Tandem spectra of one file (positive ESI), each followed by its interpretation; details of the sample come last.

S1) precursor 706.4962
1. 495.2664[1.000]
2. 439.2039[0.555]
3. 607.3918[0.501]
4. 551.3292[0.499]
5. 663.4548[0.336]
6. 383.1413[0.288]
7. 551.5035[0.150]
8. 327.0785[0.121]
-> Ranked ion formulas (unconfirmed): C44H69NO4P+ 0.13. Elutes at 7.6 min.

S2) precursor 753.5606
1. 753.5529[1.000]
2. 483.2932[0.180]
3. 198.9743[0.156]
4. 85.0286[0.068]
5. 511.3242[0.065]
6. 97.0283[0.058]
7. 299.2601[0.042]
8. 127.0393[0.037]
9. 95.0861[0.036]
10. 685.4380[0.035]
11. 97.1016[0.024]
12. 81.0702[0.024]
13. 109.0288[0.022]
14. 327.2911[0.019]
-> Low-mass fragments fit 127.0393 C6H7O3+, 97.1016 C7H13+, 97.0283 C5H5O2+, 95.0861 C7H11+, 85.0286 C4H5O2+. Elutes at 7.6 min.

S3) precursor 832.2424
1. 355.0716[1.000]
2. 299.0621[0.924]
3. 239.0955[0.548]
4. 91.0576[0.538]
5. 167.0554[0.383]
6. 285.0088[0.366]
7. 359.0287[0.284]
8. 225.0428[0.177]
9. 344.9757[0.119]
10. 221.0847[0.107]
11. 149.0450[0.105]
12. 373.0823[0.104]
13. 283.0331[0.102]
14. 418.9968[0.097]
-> Reads as siloxane background ion. Elutes at 7.6 min.

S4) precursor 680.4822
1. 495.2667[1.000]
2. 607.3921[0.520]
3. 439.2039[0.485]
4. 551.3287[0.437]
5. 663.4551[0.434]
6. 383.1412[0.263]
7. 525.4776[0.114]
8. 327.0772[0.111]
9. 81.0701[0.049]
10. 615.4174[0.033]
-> Losses from the precursor: NH3 to 663.4551. Assigned ions: 607.3921 C38H56O4P+, 551.3287 C34H48O4P+, 495.2667 C30H40O4P+, 439.2039 C26H32O4P+. Likely Tris(2,4-di-tert-butylphenyl)phosphate, CC(C)(C)c1ccc(OP(=O)(Oc2ccc(C(C)(C)C)cc2C(C)(C)C)Oc2ccc(C(C)(C)C)cc2C(C)(C)C)c(C(C)(C)C)c1 (C42H63O4P, [M+NH4]+). Class: Organic phosphoric acids and derivatives. Elutes at 7.6 min.
Ranked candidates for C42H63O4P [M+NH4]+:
Tris(2,4-di-tert-butylphenyl)phosphate, CC(C)(C)c1ccc(OP(=O)(Oc2ccc(C(C)(C)C)cc2C(C)(C)C)Oc2ccc(C(C)(C)C)cc2C(C)(C)C)c(C(C)(C)C)c1 (83%)
not listed (17%)

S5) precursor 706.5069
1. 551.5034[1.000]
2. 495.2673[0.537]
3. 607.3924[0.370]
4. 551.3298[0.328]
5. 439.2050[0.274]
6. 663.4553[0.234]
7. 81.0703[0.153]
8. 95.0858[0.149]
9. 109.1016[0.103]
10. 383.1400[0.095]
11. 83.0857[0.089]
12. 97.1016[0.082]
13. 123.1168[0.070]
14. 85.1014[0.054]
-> Low-mass fragments fit 109.1016 C8H13+, 97.1016 C7H13+, 95.0858 C7H11+, 83.0857 C6H11+, 81.0703 C6H9+. Elutes at 7.6 min.

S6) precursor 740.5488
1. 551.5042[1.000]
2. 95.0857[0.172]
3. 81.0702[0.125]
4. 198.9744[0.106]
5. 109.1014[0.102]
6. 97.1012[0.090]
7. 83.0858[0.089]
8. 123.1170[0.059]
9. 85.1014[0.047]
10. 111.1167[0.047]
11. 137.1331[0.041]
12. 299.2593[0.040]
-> Low-mass fragments fit 109.1014 C8H13+, 97.1012 C7H13+, 95.0857 C7H11+, 83.0858 C6H11+, 81.0702 C6H9+. Ranked ion formulas (unconfirmed): C45H74NO7+ 0.27. Elutes at 7.7 min.

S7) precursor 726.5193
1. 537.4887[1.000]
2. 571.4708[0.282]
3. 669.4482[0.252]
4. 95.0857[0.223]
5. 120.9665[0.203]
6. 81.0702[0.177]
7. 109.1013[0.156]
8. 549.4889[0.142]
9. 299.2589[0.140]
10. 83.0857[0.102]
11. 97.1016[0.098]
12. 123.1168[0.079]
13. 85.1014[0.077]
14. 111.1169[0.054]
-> Low-mass fragments fit 109.1013 C8H13+, 97.1016 C7H13+, 95.0857 C7H11+, 83.0857 C6H11+, 81.0702 C6H9+. Elutes at 7.7 min.

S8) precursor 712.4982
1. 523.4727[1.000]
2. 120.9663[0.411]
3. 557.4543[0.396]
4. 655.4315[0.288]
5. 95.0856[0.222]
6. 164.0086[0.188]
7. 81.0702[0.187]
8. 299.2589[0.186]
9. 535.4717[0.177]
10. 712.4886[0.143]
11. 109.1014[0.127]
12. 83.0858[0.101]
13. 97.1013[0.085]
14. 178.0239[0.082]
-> Low-mass fragments fit 109.1014 C8H13+, 97.1013 C7H13+, 95.0856 C7H11+, 83.0858 C6H11+, 81.0702 C6H9+. Elutes at 7.7 min.

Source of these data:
Organism or sample type: Bacillus subtilis
Mass spectrometer: Q Exactive
Study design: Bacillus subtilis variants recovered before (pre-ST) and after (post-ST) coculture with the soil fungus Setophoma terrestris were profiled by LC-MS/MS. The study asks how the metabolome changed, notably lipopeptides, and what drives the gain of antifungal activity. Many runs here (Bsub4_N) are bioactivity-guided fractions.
Data set: Bacillus-Fungus interaction IV
